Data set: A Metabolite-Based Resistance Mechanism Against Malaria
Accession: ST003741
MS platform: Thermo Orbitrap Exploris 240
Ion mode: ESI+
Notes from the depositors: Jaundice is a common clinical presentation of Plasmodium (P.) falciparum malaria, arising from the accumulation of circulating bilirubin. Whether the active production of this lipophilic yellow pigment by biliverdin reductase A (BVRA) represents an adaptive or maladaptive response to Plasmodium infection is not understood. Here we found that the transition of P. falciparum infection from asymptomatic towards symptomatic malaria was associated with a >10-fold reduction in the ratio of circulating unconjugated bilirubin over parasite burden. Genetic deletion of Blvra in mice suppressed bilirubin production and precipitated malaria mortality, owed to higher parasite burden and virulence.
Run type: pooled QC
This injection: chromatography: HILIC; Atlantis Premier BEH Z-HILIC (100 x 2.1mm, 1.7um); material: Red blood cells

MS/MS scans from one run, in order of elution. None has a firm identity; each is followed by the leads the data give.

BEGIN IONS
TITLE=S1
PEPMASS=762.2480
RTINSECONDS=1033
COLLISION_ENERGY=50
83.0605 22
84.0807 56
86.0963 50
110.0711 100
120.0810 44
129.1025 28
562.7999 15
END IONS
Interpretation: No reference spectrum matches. Formula: undetermined. Small ions: 129.1025 C6H13N2O+, 120.0810 C8H10N+, 110.0711 C5H8N3+, 86.0963 C5H12N+, 84.0807 C5H10N+, 83.0605 C4H7N2+. Often a marker: 120.0810 (phenylalanine immonium), 110.0711 (histidine immonium), 86.0963 (leucine or isoleucine immonium); isomers are possible. The spectrum may be mixed.

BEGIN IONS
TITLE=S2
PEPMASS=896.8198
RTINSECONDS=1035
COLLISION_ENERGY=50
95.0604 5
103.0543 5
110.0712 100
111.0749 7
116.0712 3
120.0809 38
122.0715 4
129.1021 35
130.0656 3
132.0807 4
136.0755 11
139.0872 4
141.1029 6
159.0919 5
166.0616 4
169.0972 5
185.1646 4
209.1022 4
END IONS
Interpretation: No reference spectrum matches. Formula: undetermined. Small ions: 159.0919 C10H11N2+, 136.0755 C8H10NO+, 129.1021 C6H13N2O+, 120.0809 C8H10N+, 110.0712 C5H8N3+, 103.0543 C8H7+, 95.0604 C5H7N2+. Often a marker: 120.0809 (phenylalanine immonium), 110.0712 (histidine immonium); isomers are possible. The spectrum may be mixed.

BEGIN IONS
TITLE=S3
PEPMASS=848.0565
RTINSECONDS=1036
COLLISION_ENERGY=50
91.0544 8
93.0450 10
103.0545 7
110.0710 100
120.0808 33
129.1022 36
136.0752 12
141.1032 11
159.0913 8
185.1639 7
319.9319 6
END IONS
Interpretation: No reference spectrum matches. Formula: undetermined. Small ions: 159.0913 C10H11N2+, 136.0752 C8H10NO+, 129.1022 C6H13N2O+, 120.0808 C8H10N+, 110.0710 C5H8N3+, 103.0545 C8H7+, 93.0450 C5H5N2+, 91.0544 C7H7+. Often a marker: 120.0808 (phenylalanine immonium), 110.0710 (histidine immonium); isomers are possible. The spectrum may be mixed.

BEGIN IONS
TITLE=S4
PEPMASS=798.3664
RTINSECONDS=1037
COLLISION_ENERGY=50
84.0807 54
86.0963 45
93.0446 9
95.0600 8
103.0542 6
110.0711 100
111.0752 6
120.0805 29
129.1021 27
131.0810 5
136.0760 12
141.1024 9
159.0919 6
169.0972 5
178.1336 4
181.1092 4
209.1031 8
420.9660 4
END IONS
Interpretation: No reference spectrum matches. Formula: undetermined. Small ions: 169.0972 C8H13N2O2+, 159.0919 C10H11N2+, 141.1024 C7H13N2O+, 136.0760 C8H10NO+, 129.1021 C6H13N2O+, 120.0805 C8H10N+, 110.0711 C5H8N3+, 103.0542 C8H7+, 95.0600 C5H7N2+, 93.0446 C5H5N2+, 86.0963 C5H12N+, 84.0807 C5H10N+. Often a marker: 120.0805 (phenylalanine immonium), 110.0711 (histidine immonium), 86.0963 (leucine or isoleucine immonium); isomers are possible. The spectrum may be mixed.

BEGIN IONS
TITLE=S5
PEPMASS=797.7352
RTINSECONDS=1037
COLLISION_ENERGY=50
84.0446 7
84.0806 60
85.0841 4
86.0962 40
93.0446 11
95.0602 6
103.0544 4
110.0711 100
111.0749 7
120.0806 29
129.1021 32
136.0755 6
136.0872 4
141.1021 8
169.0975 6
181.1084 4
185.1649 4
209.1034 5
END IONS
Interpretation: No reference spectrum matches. Formula: undetermined. Small ions: 169.0975 C8H13N2O2+, 141.1021 C7H13N2O+, 136.0755 C8H10NO+, 129.1021 C6H13N2O+, 120.0806 C8H10N+, 110.0711 C5H8N3+, 95.0602 C5H7N2+, 93.0446 C5H5N2+, 86.0962 C5H12N+, 84.0806 C5H10N+, 84.0446 C4H6NO+. Often a marker: 120.0806 (phenylalanine immonium), 110.0711 (histidine immonium), 86.0962 (leucine or isoleucine immonium); isomers are possible.

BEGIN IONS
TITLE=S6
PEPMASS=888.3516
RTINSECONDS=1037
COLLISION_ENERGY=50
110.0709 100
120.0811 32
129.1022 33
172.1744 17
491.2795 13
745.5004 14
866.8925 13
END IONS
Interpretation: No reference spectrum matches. Formula: undetermined. Small ions: 129.1022 C6H13N2O+, 120.0811 C8H10N+, 110.0709 C5H8N3+. Often a marker: 120.0811 (phenylalanine immonium), 110.0709 (histidine immonium); isomers are possible. The spectrum may be mixed.

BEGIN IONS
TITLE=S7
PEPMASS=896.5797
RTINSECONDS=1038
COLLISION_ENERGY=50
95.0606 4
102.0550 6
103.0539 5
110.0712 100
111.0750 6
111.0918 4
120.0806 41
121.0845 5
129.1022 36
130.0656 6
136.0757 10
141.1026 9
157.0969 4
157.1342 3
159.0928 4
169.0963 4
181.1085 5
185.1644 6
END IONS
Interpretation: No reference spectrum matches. Formula: undetermined. Small ions: 141.1026 C7H13N2O+, 136.0757 C8H10NO+, 129.1022 C6H13N2O+, 120.0806 C8H10N+, 110.0712 C5H8N3+, 103.0539 C8H7+, 102.0550 C4H8NO2+. Often a marker: 120.0806 (phenylalanine immonium), 110.0712 (histidine immonium); isomers are possible. The spectrum may be mixed.

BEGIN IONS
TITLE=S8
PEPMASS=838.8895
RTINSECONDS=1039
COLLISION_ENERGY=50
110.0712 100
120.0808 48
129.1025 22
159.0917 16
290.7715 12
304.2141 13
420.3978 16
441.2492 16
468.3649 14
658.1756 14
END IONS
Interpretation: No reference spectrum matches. Formula: undetermined. Small ions: 159.0917 C10H11N2+, 129.1025 C6H13N2O+, 120.0808 C8H10N+, 110.0712 C5H8N3+. Often a marker: 159.0917 (tryptophan immonium), 120.0808 (phenylalanine immonium), 110.0712 (histidine immonium); isomers are possible. The spectrum may be mixed.

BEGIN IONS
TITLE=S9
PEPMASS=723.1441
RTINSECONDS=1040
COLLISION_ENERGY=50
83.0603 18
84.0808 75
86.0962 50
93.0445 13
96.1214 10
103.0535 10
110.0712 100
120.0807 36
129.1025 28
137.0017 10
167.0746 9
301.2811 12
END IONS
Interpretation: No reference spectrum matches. Formula: undetermined. Small ions: 129.1025 C6H13N2O+, 120.0807 C8H10N+, 110.0712 C5H8N3+, 93.0445 C5H5N2+, 86.0962 C5H12N+, 84.0808 C5H10N+, 83.0603 C4H7N2+. Often a marker: 120.0807 (phenylalanine immonium), 110.0712 (histidine immonium), 86.0962 (leucine or isoleucine immonium); isomers are possible. The spectrum may be mixed.

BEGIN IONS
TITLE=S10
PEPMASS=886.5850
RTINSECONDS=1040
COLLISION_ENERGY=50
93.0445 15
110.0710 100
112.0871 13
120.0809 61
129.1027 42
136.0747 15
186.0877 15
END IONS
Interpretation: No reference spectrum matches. Formula: undetermined. Small ions: 120.0809 C8H10N+, 112.0871 C5H10N3+, 110.0710 C5H8N3+, 93.0445 C5H5N2+. Often a marker: 120.0809 (phenylalanine immonium), 110.0710 (histidine immonium); isomers are possible. The spectrum may be mixed.

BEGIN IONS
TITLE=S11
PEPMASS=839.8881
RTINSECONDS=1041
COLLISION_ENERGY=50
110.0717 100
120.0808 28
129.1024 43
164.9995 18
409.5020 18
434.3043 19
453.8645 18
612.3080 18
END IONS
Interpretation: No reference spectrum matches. Formula: undetermined. Small ions: 129.1024 C6H13N2O+, 120.0808 C8H10N+. Often a marker: 120.0808 (phenylalanine immonium); isomers are possible. The spectrum may be mixed.

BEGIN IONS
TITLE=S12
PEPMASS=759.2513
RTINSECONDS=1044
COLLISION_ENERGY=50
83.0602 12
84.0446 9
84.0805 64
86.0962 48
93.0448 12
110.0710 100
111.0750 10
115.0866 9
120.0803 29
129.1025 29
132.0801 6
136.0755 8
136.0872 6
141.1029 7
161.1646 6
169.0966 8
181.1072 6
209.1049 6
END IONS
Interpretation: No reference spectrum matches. Formula: undetermined. Small ions: 169.0966 C8H13N2O2+, 161.1646 C8H21N2O+, 136.0872 C7H10N3+, 136.0755 C8H10NO+, 129.1025 C6H13N2O+, 120.0803 C8H10N+, 115.0866 C5H11N2O+, 110.0710 C5H8N3+, 93.0448 C5H5N2+, 86.0962 C5H12N+, 84.0805 C5H10N+, 84.0446 C4H6NO+, 83.0602 C4H7N2+. Often a marker: 120.0803 (phenylalanine immonium), 110.0710 (histidine immonium), 86.0962 (leucine or isoleucine immonium); isomers are possible. The spectrum may be mixed.

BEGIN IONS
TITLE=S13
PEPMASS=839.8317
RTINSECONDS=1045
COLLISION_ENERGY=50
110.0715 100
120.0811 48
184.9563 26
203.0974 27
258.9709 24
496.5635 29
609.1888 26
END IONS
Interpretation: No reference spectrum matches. Formula: undetermined. Small ions: 120.0811 C8H10N+, 110.0715 C5H8N3+. Often a marker: 120.0811 (phenylalanine immonium), 110.0715 (histidine immonium); isomers are possible. The spectrum may be mixed.

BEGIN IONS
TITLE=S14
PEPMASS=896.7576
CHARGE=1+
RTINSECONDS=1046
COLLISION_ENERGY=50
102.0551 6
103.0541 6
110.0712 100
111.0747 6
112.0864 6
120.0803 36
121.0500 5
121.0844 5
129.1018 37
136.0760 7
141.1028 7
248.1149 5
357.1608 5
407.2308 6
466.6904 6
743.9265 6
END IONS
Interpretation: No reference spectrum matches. Formula: undetermined. Small ions: 136.0760 C8H10NO+, 129.1018 C6H13N2O+, 120.0803 C8H10N+, 112.0864 C5H10N3+, 110.0712 C5H8N3+, 103.0541 C8H7+, 102.0551 C4H8NO2+. Often a marker: 120.0803 (phenylalanine immonium), 110.0712 (histidine immonium); isomers are possible. The spectrum may be mixed.

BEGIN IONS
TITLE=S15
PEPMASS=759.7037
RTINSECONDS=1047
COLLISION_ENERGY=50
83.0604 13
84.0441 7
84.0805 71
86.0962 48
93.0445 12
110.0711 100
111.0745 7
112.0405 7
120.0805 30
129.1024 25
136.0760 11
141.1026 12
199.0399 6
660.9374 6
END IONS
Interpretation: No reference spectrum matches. Formula: undetermined. Small ions: 136.0760 C8H10NO+, 129.1024 C6H13N2O+, 120.0805 C8H10N+, 110.0711 C5H8N3+, 93.0445 C5H5N2+, 86.0962 C5H12N+, 84.0805 C5H10N+, 84.0441 C4H6NO+, 83.0604 C4H7N2+. Often a marker: 120.0805 (phenylalanine immonium), 110.0711 (histidine immonium), 86.0962 (leucine or isoleucine immonium); isomers are possible. The spectrum may be mixed.

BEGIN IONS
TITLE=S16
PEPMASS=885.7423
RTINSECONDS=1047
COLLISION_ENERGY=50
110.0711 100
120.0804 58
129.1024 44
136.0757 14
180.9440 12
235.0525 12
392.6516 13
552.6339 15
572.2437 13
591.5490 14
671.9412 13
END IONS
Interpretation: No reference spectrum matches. Formula: undetermined. Small ions: 136.0757 C8H10NO+, 129.1024 C6H13N2O+, 120.0804 C8H10N+, 110.0711 C5H8N3+. Often a marker: 120.0804 (phenylalanine immonium), 110.0711 (histidine immonium); isomers are possible. The spectrum may be mixed.

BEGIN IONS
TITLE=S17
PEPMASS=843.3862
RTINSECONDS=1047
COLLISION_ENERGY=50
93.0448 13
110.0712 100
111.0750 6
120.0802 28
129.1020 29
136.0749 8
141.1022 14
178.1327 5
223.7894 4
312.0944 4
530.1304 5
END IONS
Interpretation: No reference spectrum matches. Formula: undetermined. Small ions: 141.1022 C7H13N2O+, 129.1020 C6H13N2O+, 110.0712 C5H8N3+, 93.0448 C5H5N2+. Often a marker: 110.0712 (histidine immonium); isomers are possible.

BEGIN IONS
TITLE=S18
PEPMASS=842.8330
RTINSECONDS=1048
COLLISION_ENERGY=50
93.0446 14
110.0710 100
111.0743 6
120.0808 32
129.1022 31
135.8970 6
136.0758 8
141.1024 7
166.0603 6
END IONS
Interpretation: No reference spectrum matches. Formula: undetermined. Small ions: 141.1024 C7H13N2O+, 136.0758 C8H10NO+, 129.1022 C6H13N2O+, 120.0808 C8H10N+, 110.0710 C5H8N3+, 93.0446 C5H5N2+. Often a marker: 120.0808 (phenylalanine immonium), 110.0710 (histidine immonium); isomers are possible. The spectrum may be mixed.

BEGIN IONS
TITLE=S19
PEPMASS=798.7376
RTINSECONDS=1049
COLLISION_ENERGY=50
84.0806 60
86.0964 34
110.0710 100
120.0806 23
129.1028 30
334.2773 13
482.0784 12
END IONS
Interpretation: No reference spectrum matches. Formula: undetermined. Small ions: 120.0806 C8H10N+, 110.0710 C5H8N3+, 86.0964 C5H12N+, 84.0806 C5H10N+. Often a marker: 120.0806 (phenylalanine immonium), 110.0710 (histidine immonium), 86.0964 (leucine or isoleucine immonium); isomers are possible. The spectrum may be mixed.

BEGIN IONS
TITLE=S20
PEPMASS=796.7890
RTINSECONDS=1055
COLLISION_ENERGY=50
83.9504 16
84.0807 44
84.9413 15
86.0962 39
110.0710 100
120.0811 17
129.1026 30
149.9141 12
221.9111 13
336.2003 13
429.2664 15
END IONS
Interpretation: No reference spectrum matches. Formula: undetermined. Small ions: 129.1026 C6H13N2O+, 120.0811 C8H10N+, 110.0710 C5H8N3+, 86.0962 C5H12N+, 84.0807 C5H10N+. Often a marker: 120.0811 (phenylalanine immonium), 110.0710 (histidine immonium), 86.0962 (leucine or isoleucine immonium); isomers are possible.

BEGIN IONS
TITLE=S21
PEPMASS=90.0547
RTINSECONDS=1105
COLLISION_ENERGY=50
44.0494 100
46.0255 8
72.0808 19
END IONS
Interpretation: Likely formula C3H7NO2 ([M+H]+, ion C3H8NO2+).
Ranked candidates for C3H7NO2 [M+H]+: Alanine, CC(N)C(=O)O, p=27% | none of these, p=73%
Assigned peaks: m/z 44.0494 C2H6N+ (loss of CH2O2)

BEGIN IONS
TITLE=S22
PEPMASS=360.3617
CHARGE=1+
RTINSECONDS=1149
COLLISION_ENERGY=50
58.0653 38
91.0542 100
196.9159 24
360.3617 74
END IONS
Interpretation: [M]+ of C25H46N; a weak lead is Cetalkonium, CCCCCCCCCCCCCCCC[N+](C)(C)Cc1ccccc1 or something close to it. Class: Benzene and substituted derivatives.
Ranked candidates for C25H46N [M]+: Cetalkonium, CCCCCCCCCCCCCCCC[N+](C)(C)Cc1ccccc1, p=69% | none of these, p=31%
Assigned peaks: m/z 58.0653 C3H8N+ | m/z 91.0542 C7H7+ | m/z 360.3617 C25H46N+ precursor

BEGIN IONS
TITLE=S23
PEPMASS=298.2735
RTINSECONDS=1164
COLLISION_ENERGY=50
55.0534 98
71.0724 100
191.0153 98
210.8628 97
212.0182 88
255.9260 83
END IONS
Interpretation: Ion formula probably C18H36NO2+. Much of the strong signal is not assigned to this ion. The spectrum may be mixed.
